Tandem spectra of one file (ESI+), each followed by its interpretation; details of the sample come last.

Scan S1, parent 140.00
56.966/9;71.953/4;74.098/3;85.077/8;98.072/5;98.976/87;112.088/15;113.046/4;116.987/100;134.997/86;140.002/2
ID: Likely inorganic or metal-containing ion. Estimated probability 0.80. Elutes at 497 s.

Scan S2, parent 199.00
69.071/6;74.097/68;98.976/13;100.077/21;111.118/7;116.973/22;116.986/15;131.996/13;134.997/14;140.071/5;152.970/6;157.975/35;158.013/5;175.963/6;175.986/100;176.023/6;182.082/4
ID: Likely metal adduct ion. Estimated probability 0.70. Elutes at 497 s.

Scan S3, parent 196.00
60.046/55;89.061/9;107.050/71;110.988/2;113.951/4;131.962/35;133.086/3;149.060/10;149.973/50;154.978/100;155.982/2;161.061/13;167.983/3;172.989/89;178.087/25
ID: Likely inorganic or metal-containing ion. Estimated probability 0.80. Elutes at 498 s.

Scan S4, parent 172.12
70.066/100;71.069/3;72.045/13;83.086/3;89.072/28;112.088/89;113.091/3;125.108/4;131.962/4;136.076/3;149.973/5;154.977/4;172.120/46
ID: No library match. Formula: undetermined. By mass alone: 112.088 C5H10N3+, 89.072 C3H9N2O+. Elutes at 498 s.

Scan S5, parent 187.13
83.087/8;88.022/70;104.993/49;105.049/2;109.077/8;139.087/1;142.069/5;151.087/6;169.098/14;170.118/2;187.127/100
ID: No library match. Formula: undetermined. Elutes at 498 s.

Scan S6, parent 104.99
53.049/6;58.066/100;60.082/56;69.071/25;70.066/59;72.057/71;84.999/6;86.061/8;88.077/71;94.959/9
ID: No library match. Formula: undetermined. Elutes at 500 s.

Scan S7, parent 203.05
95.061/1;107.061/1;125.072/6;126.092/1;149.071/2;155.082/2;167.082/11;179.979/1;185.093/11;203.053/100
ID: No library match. Formula: undetermined. By mass alone: 155.082 C7H11N2O2+, 125.072 C6H9N2O+, 107.061 C6H7N2+, 95.061 C5H7N2+. Elutes at 501 s.

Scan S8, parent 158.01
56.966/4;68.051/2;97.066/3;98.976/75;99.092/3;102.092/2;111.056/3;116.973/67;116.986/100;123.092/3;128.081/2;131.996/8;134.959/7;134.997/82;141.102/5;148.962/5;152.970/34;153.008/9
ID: Likely inorganic or metal-containing ion. Estimated probability 0.80. Elutes at 502 s.

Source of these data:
Sample origin: Avena barbata
Acquired on: Q Exactive
Preparation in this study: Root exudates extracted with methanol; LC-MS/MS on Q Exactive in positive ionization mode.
Material: root exudate
Time: 12 weeks
Method: positive mode, MS/MS, Q Exactive
Extract: methanol
Setting: hydroponic culture
Title: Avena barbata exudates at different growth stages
